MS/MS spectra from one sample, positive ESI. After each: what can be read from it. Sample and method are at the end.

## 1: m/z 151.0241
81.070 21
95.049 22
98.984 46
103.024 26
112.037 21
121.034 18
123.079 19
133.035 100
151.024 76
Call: No confident match or formula. Observed at 2.7 min.

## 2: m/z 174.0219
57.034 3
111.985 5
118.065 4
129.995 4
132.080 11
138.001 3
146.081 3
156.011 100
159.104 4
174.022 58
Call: Precursor loses H2O to 156.011. Main product ions: 156.011 C6H6NO2S+, 129.995 C4H4NO2S+, 111.985 C4H2NOS+. Tentatively 2-(1-hydroxyethyl)-1,3-thiazole-4-carboxylic acid, CC(O)c1nc(C(=O)O)cs1 (C6H7NO3S, [M+H]+). Likely class: Azoles. Estimated probability 0.69. Observed at 2.2 min.
Chance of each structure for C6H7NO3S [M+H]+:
  2-(1-hydroxyethyl)-1,3-thiazole-4-carboxylic acid, CC(O)c1nc(C(=O)O)cs1, p=0.69
  none of these, p=0.31

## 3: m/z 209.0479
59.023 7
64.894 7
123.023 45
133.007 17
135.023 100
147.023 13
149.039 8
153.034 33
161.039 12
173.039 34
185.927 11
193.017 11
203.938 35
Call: Likely calcium adduct ion: CaC9H13O3+. Estimated probability 0.57. Observed at 2.5 min.

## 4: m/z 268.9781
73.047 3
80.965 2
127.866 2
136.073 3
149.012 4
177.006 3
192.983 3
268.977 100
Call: Reads as inorganic or metal-containing ion. A better scan would help confirm this. Estimated probability 0.78. Observed at 2.8 min.

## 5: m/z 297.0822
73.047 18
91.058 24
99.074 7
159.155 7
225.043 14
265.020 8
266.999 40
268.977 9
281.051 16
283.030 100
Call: Likely iron adduct ion: FeC10H25O4S+. Estimated probability 0.68. Observed at 2.3 min.

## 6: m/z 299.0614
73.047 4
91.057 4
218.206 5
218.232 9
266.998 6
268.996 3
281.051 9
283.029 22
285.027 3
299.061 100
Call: Reads as metal adduct ion. Estimated probability 0.52. Observed at 2.4 min.

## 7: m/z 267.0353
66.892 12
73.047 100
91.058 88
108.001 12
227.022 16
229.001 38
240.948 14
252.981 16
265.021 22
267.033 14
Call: Reads as metal adduct ion. A better scan would help confirm this. Estimated probability 0.86. Observed at 2.5 min.

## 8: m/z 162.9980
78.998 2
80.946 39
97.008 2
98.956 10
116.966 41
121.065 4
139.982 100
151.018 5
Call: Reads as inorganic or metal-containing ion. Estimated probability 0.80. Observed at 2.5 min.

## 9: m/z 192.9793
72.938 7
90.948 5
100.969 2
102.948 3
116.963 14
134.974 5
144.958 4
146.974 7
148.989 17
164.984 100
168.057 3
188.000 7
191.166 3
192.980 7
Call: Reads as inorganic or metal-containing ion. Estimated probability 0.80. Observed at 2.4 min.

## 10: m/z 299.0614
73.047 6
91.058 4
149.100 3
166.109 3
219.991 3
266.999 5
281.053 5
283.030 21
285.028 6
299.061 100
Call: Reads as metal adduct ion. Estimated probability 0.52. Observed at 3.0 min.

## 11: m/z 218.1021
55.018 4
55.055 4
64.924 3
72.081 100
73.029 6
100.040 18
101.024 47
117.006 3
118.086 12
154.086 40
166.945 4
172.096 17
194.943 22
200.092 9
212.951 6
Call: Precursor loses CH2O2 to 172.096, CH2O2 + H2O to 154.086. Assigned ions: 154.086 C8H12NO2+, 101.024 C4H5O3+, 100.040 C4H6NO2+, 72.081 C4H10N+. Likely 2-(3-carboxypropanoylamino)-3-methylbutanoic acid, CC(C)C(NC(=O)CCC(=O)O)C(=O)O (C9H15NO5, [M+H]+). Likely class: Carboxylic acids and derivatives. Estimated probability 0.72. Observed at 3.0 min.
Chance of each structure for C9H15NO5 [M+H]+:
  2-(3-carboxypropanoylamino)-3-methylbutanoic acid, CC(C)C(NC(=O)CCC(=O)O)C(=O)O, p=0.72
  none of these, p=0.28

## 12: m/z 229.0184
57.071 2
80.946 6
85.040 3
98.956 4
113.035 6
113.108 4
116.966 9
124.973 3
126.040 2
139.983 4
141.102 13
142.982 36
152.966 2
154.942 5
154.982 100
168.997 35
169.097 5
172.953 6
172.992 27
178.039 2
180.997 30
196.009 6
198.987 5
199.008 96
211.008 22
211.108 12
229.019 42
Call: Precursor loses H2O to 211.008, CH2O to 199.008, C2H4O2 to 168.997. Observed at 2.9 min.

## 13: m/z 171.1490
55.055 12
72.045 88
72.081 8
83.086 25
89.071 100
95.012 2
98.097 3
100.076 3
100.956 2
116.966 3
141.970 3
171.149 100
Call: Peaks explained: 89.071 C3H9N2O+, 83.086 C6H11+, 72.045 C3H6NO+, 55.055 C4H7+. C9H19N2O+; most likely C9H18N2O as [M+H]+. No structure assigned. Estimated probability 0.89. Observed at 2.2 min.
Chance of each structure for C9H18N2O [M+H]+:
  3-Cyclohexyl-1,1-dimethylurea, CN(C)C(=O)NC1CCCCC1, p=0.28
  none of these, p=0.72

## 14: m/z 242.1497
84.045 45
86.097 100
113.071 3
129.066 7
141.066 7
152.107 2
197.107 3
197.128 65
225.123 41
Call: Precursor loses NH3 to 225.123, CH3NO to 197.128. Fragment formulas: 225.123 C11H17N2O3+, 197.128 C10H17N2O2+, 86.097 C5H12N+, 84.045 C4H6NO+. Tentatively CC(C)CC1NC(=O)C(CCC(N)=O)NC1=O or a related isomer (C11H19N3O3, [M+H]+). Likely class: Carboxylic acids and derivatives. Estimated probability 0.64. Observed at 2.6 min.
Chance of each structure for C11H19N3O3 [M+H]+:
  CC(C)CC1NC(=O)C(CCC(N)=O)NC1=O, p=0.64
  3-(5-butan-2-yl-3,6-dioxopiperazin-2-yl)propanamide, CCC(C)C1NC(=O)C(CCC(N)=O)NC1=O (in silico), p=0.03
  none of these, p=0.33

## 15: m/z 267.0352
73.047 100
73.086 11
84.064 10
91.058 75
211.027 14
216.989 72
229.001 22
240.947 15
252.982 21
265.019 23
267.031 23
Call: Reads as siloxane background ion. A better scan would help confirm this. Estimated probability 0.93. Observed at 2.8 min.

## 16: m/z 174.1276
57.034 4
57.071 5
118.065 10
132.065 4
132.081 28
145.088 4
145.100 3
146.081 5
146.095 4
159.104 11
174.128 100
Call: Precursor loses C3H6 to 132.081, C4H8 to 118.065. Fragment formulas: 132.081 C9H10N+, 118.065 C8H8N+, 57.071 C4H9+. Likely 2,2,4-Trimethyl-1,2-dihydroquinoline, CC1=CC(C)(C)Nc2ccccc21 (C12H15N, [M+H]+). Estimated probability 0.81. Observed at 2.5 min.
Chance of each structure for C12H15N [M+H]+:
  2,2,4-Trimethyl-1,2-dihydroquinoline, CC1=CC(C)(C)Nc2ccccc21, p=0.81
  none of these, p=0.19

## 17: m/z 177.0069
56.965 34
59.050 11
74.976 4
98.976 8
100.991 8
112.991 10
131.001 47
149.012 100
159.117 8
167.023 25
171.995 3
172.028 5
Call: Likely calcium adduct ion: CaC4H9O5+. Estimated probability 0.97. Observed at 2.8 min.

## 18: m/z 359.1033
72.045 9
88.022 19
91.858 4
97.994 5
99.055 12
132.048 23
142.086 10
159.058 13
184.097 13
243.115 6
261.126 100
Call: Precursor loses H3PO4 to 261.126. Main product ions: 261.126 C11H21N2O3S+, 184.097 C9H14NO3+, 159.058 C6H11N2OS+, 132.048 C5H10NOS+, 99.055 C4H7N2O+, 88.022 C3H6NS+. Likely Phosphopantetheine, CC(C)(COP(=O)(O)O)C(O)C(=O)NCCC(=O)NCCS (C11H23N2O7PS, [M+H]+). Estimated probability 0.79. Observed at 2.3 min.
Chance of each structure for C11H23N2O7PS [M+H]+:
  Phosphopantetheine, CC(C)(COP(=O)(O)O)C(O)C(=O)NCCC(=O)NCCS, p=0.79
  none of these, p=0.21

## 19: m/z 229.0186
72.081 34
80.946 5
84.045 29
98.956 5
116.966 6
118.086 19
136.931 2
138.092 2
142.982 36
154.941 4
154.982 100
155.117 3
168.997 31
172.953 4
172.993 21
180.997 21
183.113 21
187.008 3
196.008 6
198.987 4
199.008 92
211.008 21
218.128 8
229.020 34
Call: Precursor loses H2O to 211.008, CH2O to 199.008, C2H4O2 to 168.997. Observed at 2.4 min.

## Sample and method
Organism or sample type: Escherichia coli
MS platform: Q Exactive HF
Preparation in this study: Cells extracted with 20% or 80% methanol; analysed by LC-MS/MS on a Q Exactive HF.
Extract: 80% methanol
Strain: BW25113
Genotype: wild type
Study: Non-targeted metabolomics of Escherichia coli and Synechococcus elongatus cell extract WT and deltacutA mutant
Tags: CutA, PII-like
